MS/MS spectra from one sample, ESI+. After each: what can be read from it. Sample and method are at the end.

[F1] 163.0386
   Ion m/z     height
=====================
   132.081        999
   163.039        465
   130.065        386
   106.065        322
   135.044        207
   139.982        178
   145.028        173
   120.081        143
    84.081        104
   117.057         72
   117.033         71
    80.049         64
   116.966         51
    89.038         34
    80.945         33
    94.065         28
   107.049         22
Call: Neutral losses: H2O to 145.028, CO to 135.044. By mass alone: 84.081 C5H10N+. tR 258 s.

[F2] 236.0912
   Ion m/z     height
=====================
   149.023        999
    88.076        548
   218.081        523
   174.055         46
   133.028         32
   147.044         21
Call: Main product ions: 149.023 C8H5O3+, 88.076 C4H10NO+. Tentatively 2-(morpholine-4-carbonyl)benzoic acid, O=C(O)c1ccccc1C(=O)N1CCOCC1 (C12H13NO4, [M+H]+). (p = 0.68). tR 269 s.
Candidates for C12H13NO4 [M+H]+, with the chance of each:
- 0.68 2-(morpholine-4-carbonyl)benzoic acid, O=C(O)c1ccccc1C(=O)N1CCOCC1
- 0.32 other

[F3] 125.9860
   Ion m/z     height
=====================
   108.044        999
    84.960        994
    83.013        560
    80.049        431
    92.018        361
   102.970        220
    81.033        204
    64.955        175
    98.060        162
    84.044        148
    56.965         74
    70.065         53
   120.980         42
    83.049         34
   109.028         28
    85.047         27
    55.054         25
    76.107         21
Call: No annotation. tR 259 s.

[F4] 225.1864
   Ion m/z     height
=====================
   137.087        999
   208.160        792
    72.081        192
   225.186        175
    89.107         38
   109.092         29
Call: Neutral losses: NH3 to 208.160. tR 264 s.

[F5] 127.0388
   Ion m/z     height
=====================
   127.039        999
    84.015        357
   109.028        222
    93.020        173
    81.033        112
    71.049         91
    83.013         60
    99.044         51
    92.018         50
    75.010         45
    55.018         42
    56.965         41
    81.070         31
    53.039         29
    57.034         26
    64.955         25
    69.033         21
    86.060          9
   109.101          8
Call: Peaks explained: 109.028 C6H5O2+, 81.033 C5H5O+. Ion formula C6H7O3+; adduct and structure open. tR 276 s.

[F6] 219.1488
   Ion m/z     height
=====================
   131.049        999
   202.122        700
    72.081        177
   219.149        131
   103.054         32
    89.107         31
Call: Peaks explained: 202.122 C13H16NO+, 131.049 C9H7O+, 72.081 C4H10N+. [M+H]+ of C13H18N2O; probably Cinnamoyl putrescin, NCCCCNC(=O)C=Cc1ccccc1 or a near isomer. (p = 0.84). tR 267 s.
Candidates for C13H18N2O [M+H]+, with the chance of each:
- 0.49 Cinnamoyl putrescin, NCCCCNC(=O)C=Cc1ccccc1
- 0.51 other

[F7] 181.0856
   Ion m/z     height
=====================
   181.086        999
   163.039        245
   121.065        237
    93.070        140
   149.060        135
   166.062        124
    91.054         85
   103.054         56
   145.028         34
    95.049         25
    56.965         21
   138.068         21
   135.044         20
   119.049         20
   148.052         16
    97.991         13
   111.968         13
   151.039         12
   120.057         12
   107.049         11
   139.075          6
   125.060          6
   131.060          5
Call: Main product ions: 149.060 C9H9O2+, 121.065 C8H9O+, 93.070 C7H9+. Ion formula C10H13O3+; adduct and structure open. (p = 1.00). tR 256 s.
Candidates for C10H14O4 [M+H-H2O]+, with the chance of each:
- 0.18 1-(4-hydroxy-3,5-dimethoxyphenyl)ethanol, COc1cc(C(C)O)cc(OC)c1O
- 0.04 4-(2-hydroxyethyl)-2,6-dimethoxyphenol, COc1cc(CCO)cc(OC)c1O
- 0.78 other

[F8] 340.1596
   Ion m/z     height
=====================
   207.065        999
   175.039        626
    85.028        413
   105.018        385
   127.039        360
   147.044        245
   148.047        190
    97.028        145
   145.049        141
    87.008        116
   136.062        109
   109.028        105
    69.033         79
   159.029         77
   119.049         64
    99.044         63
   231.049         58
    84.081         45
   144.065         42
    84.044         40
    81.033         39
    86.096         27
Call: Fragment formulas: 207.065 C11H11O4+, 175.039 C10H7O3+, 105.018 C3H5O4+, 85.028 C4H5O2+. Tentative composition C13H26NO9+. (p = 0.58). tR 265 s.

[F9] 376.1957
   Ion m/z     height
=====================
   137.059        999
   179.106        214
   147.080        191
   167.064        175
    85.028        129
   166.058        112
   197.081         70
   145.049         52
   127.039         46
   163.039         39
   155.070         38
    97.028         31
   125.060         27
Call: Tentatively COc1cc(CCC(C)O)ccc1OC1OC(CO)C(O)C(O)C1O or a related isomer (C17H26O8, [M+NH4]+). (p = 0.52). tR 247 s.
Candidates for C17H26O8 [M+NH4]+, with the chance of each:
- 0.22 COc1cc(CCC(C)O)ccc1OC1OC(CO)C(O)C(O)C1O
- 0.78 other

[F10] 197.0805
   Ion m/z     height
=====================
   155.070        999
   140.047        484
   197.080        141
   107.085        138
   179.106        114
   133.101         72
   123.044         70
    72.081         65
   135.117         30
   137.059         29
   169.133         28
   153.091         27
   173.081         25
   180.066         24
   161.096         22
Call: Fragment formulas: 155.070 C8H11O3+, 123.044 C7H7O2+, 107.085 C8H11+. Tentatively 3',5'-Dimethoxy-4'-hydroxyacetophenone, COc1cc(C(C)=O)cc(OC)c1O or a related isomer (C10H12O4, [M+H]+). (p = 0.64). tR 275 s.
Candidates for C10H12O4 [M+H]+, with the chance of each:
- 0.27 3',5'-Dimethoxy-4'-hydroxyacetophenone, COc1cc(C(C)=O)cc(OC)c1O
- 0.03 1-(3-hydroxy-4,5-dimethoxyphenyl)ethanone, COc1cc(C(C)=O)cc(O)c1OC
- 0.70 other

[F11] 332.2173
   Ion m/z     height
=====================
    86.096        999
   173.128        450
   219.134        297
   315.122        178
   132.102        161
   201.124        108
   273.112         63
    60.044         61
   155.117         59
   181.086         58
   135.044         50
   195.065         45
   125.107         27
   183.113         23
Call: Fragments: 173.128 C8H17N2O2+, 86.096 C5H12N+. Tentatively Leu-Ser-Ile, CCC(C)C(NC(=O)C(CO)NC(=O)C(N)CC(C)C)C(=O)O or a related isomer (C15H29N3O5, [M+H]+). (p = 0.51). tR 275 s.
Candidates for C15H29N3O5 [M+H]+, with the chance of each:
- 0.11 Ile-Ser-Ile, CCC(C)C(N)C(=O)NC(CO)C(=O)NC(C(=O)O)C(C)CC
- 0.06 Leu-Ser-Leu, CC(C)CC(N)C(=O)NC(CO)C(=O)NC(CC(C)C)C(=O)O
- 0.04 Ile-Ser-Leu, CCC(C)C(N)C(=O)NC(CO)C(=O)NC(CC(C)C)C(=O)O
- 0.04 Leu-Ser-Ile, CCC(C)C(NC(=O)C(CO)NC(=O)C(N)CC(C)C)C(=O)O
- 0.75 other

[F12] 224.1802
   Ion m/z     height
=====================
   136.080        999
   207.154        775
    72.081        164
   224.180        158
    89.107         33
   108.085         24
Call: Neutral losses: NH3 to 207.154. tR 266 s.

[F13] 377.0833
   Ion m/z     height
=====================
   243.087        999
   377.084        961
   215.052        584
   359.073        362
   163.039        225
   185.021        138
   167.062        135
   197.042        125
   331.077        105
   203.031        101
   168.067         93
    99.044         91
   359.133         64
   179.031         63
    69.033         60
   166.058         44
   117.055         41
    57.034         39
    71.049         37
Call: Ion formula C16H18NaO9+; adduct and structure open. (p = 1.00). tR 249 s.

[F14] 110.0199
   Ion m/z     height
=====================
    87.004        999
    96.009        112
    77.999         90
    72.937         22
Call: Probably not a sample metabolite as such: magnesium adduct ion, MgC2H4N3O+. A better scan would help confirm this. (p = 0.90). tR 257 s.

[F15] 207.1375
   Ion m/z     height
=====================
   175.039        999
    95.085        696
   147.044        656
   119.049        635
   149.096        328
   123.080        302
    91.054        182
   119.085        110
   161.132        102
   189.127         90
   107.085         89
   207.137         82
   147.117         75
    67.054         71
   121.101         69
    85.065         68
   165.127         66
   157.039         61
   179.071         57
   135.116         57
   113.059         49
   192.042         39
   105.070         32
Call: Main product ions: 149.096 C10H13O+, 119.049 C8H7O+, 95.085 C7H11+. Ion formula C13H19O2+; adduct and structure open. (p = 0.92). tR 250 s.

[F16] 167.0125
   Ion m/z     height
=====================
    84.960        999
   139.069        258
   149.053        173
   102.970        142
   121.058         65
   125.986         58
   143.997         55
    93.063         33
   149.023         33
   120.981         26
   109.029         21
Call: Likely inorganic or metal-containing ion. A better scan would help confirm this. (p = 0.78). tR 248 s.

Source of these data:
Organism: Nicotiana benthamiana
Acquired on: Q Exactive
Study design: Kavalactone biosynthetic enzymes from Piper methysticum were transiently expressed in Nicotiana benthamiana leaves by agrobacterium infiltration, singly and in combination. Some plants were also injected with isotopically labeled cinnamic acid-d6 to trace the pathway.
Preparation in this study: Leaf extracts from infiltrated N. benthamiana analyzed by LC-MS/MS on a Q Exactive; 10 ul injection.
This injection: treatment: cinnamic acid-d6 injection; genotype: expressing PmSPS1 and PmSPS2; material: leaf
Study: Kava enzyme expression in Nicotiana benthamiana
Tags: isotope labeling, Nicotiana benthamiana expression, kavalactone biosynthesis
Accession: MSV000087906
